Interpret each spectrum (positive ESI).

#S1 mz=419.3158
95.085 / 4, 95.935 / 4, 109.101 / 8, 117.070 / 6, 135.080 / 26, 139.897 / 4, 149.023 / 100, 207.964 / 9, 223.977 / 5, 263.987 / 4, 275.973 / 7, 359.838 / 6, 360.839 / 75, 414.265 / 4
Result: Ion C26H43O4+, likely [M+H]+ of C26H42O4; structure open. Estimated probability 0.84. Retention 83.9 min.
Chance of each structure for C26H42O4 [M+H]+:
30% Diisononyl phthalate, CC(C)CCCCCCOC(=O)c1ccccc1C(=O)OCCCCCCC(C)C
4% Octyl decyl phthalate, CCCCCCCCCCOC(=O)c1ccccc1C(=O)OCCCCCCCC
66% not listed
Annotated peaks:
95.085 C7H11+
109.101 C8H13+
117.070 C9H9+
135.080 C9H11O+
149.023 C8H5O3+

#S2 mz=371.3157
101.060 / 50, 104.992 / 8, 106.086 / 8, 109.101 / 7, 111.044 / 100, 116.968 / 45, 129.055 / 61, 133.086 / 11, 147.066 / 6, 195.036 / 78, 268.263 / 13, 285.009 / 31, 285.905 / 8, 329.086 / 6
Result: [M+H]+ of C22H42O4; a weak lead is Di(2-ethylhexyl) adipate, CCCCC(CC)COC(=O)CCCCC(=O)OCC(CC)CCCC or something close to it. Likely class: Fatty Acyls. Estimated probability 0.68. Retention 84.4 min.
Chance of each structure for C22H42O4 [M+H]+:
38% Di(2-ethylhexyl) adipate, CCCCC(CC)COC(=O)CCCCC(=O)OCC(CC)CCCC
5% Dioctyl adipate, CCCCCCCCOC(=O)CCCCC(=O)OCCCCCCCC
57% not listed
Annotated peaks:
101.060 C5H9O2+
109.101 C8H13+
111.044 C6H7O2+
129.055 C6H9O3+
147.066 C6H11O4+

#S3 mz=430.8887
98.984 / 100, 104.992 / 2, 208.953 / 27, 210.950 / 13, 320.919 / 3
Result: Reads as inorganic or metal-containing ion. Estimated probability 0.80. Retention 84.1 min.

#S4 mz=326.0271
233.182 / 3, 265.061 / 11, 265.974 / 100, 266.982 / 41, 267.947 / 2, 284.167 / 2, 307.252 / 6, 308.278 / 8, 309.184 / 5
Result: Reads as inorganic or metal-containing ion. This scan alone may not settle the call. Estimated probability 0.78. Retention 83.4 min.

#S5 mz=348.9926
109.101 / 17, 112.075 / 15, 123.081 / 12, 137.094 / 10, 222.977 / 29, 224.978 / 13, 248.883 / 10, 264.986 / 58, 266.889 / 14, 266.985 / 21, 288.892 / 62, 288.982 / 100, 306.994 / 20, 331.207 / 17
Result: Reads as inorganic or metal-containing ion. Estimated probability 0.80. Retention 83.7 min.

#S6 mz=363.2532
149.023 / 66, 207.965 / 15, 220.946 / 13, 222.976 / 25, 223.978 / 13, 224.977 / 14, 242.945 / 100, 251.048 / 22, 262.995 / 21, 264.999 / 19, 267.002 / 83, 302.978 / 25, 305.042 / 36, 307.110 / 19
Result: Best ion formula, uncertain: C22H35O4+. Some main peaks are unassigned, so the spectrum may be mixed. Retention 83.8 min.

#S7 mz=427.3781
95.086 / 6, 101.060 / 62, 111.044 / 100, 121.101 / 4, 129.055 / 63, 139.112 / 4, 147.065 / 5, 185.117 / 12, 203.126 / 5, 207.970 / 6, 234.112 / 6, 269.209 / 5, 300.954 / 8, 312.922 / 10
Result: Ion C26H51O4+, likely [M+H]+ of C26H50O4; structure open. Likely class: Fatty Acyls. Estimated probability 0.97. Retention 83.6 min.
Chance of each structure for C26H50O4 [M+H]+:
21% bis(8-methylnonyl) hexanedioate, CC(C)CCCCCCCOC(=O)CCCCC(=O)OCCCCCCCC(C)C
8% didecyl hexanedioate, CCCCCCCCCCOC(=O)CCCCC(=O)OCCCCCCCCCC
3% bis(5-methyl-2-propan-2-ylhexyl) hexanedioate, CC(C)CCC(COC(=O)CCCCC(=O)OCC(CCC(C)C)C(C)C)C(C)C
68% not listed
Annotated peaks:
95.086 C7H11+
101.060 C5H9O2+
111.044 C6H7O2+
129.055 C6H9O3+
147.065 C6H11O4+
185.117 C10H17O3+

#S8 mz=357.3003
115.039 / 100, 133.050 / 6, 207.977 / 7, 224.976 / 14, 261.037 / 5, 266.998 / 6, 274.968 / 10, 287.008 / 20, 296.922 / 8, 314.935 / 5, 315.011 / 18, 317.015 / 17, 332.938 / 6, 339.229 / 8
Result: Ion C21H41O4+, likely [M+H]+ of C21H40O4; structure open. Likely class: Fatty Acyls. Estimated probability 0.79. Retention 83.4 min.
Chance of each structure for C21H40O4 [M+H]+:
13% 5-hexadecoxy-5-oxopentanoic acid, CCCCCCCCCCCCCCCCOC(=O)CCCC(=O)O
7% bis(2-ethylhexyl) pentanedioate, CCCCC(CC)COC(=O)CCCC(=O)OCC(CC)CCCC
80% not listed
Annotated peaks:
115.039 C5H7O3+
133.050 C5H9O4+

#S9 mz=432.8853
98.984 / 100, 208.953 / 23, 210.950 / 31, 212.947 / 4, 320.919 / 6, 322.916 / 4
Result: Reads as inorganic or metal-containing ion. Estimated probability 0.80. Retention 83.5 min.

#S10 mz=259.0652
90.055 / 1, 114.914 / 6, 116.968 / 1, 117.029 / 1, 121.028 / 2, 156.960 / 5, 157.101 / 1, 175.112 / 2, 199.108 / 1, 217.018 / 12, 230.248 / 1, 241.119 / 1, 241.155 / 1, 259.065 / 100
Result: Mass differences fit C3H6 to 217.018. Retention 83.8 min.

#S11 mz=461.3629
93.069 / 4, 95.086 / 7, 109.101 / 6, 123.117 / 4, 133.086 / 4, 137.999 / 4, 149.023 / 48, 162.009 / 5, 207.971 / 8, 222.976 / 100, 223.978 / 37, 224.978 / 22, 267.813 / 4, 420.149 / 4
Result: Best ion formula, uncertain: C29H49O4+. This scan alone may not settle the call. Some main peaks are unassigned, so the spectrum may be mixed. Retention 83.9 min.

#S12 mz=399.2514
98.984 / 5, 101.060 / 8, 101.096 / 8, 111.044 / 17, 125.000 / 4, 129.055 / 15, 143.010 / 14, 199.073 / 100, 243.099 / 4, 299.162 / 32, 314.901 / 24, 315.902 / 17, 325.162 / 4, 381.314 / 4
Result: Likely Tri(butoxyethyl)phosphate, CCCCOCCOP(=O)(OCCOCCCC)OCCOCCCC or a close isomer (C18H39O7P, [M+H]+). Likely class: Organic phosphoric acids and derivatives. Estimated probability 0.87. Retention 83.5 min.
Chance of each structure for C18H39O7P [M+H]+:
44% Tri(butoxyethyl)phosphate, CCCCOCCOP(=O)(OCCOCCCC)OCCOCCCC
56% not listed
Annotated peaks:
98.984 H4O4P+
101.060 C5H9O2+
101.096 C6H13O+
111.044 C6H7O2+
125.000 C2H6O4P+
129.055 C6H9O3+
143.010 C2H8O5P+
199.073 C6H16O5P+
299.162 C12H28O6P+

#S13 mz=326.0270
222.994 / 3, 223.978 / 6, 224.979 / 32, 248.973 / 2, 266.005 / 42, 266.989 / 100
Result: Mass differences fit C2H4O2 to 266.005. Tentative formulas, best first: C12H12N3O4S2+ (score 0.14, explains 87%). Retention 84.4 min.

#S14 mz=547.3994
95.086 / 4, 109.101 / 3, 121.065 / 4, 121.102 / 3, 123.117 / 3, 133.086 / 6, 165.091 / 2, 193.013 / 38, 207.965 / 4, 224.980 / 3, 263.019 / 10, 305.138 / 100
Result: Ion C33H55O6+, likely [M+H]+ of C33H54O6; structure open. Likely class: Benzene and substituted derivatives. Estimated probability 0.96. Retention 84.0 min.
Chance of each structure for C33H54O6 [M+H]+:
25% Tris(2-ethylhexyl)trimellitate, CCCCC(CC)COC(=O)c1ccc(C(=O)OCC(CC)CCCC)c(C(=O)OCC(CC)CCCC)c1
19% trioctyl benzene-1,2,4-tricarboxylate, CCCCCCCCOC(=O)c1ccc(C(=O)OCCCCCCCC)c(C(=O)OCCCCCCCC)c1
5% tris(6-methylheptyl) benzene-1,2,4-tricarboxylate, CC(C)CCCCCOC(=O)c1ccc(C(=O)OCCCCCC(C)C)c(C(=O)OCCCCCC(C)C)c1
51% not listed
Annotated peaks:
193.013 C9H5O5+
305.138 C17H21O5+

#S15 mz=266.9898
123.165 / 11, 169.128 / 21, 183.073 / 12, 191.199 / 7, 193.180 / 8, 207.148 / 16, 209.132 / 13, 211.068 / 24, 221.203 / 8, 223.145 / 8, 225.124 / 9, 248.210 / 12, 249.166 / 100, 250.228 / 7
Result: Reads as inorganic or metal-containing ion. This scan alone may not settle the call. Estimated probability 0.78. Retention 84.0 min.

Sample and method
Organism: Homo sapiens
Mass spectrometer: LTQ Orbitrap Velos
Study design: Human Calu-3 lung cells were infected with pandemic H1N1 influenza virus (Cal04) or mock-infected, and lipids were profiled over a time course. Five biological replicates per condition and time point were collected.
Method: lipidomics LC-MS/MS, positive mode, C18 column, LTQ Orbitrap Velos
Treatment: mock infection
Material: cultured lung cells, lipid extract
Extract: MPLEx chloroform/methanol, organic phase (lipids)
Time: 0 h
Strain: Calu-3
Dataset: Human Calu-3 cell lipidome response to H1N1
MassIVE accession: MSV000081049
